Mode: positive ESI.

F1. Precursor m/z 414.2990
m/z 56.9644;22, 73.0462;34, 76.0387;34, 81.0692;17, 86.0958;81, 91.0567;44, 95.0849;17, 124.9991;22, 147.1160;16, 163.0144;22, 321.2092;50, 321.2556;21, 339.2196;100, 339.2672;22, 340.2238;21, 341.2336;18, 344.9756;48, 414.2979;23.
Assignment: Best ion formula, uncertain: C26H40NO3+. The call may need more than this one scan. Eluted at 13.2 min.

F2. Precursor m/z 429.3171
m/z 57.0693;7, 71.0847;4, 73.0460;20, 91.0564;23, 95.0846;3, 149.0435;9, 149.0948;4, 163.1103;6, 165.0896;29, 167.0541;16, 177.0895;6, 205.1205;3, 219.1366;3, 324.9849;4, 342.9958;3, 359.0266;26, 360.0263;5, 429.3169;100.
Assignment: Reads as siloxane background ion. Eluted at 13.2 min.

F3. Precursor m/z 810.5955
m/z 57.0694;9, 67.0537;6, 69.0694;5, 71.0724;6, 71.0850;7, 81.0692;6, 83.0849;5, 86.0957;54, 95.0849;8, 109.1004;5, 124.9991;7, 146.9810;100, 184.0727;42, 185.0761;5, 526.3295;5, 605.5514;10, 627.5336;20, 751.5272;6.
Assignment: Best ion formula, uncertain: C46H85NO8P+. A better scan would help confirm this. Eluted at 13.2 min.
Peaks:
57.0694 = C4H9+
67.0537 = C5H7+
69.0694 = C5H9+
71.0850 = C5H11+
81.0692 = C6H9+
83.0849 = C6H11+
86.0957 = C5H12N+
95.0849 = C7H11+
109.1004 = C8H13+
124.9991 = C2H6O4P+
184.0727 = C5H15NO4P+
627.5336 = C44H69NO+•

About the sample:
Species: Homo sapiens
Instrument: Orbitrap Fusion Lumos
Material: plasma (NIST RM 8231 suite)
Method: C18 HSS T3, positive mode
Extract: cold ethanol protein precipitation
Group: suite 1 material C
Title: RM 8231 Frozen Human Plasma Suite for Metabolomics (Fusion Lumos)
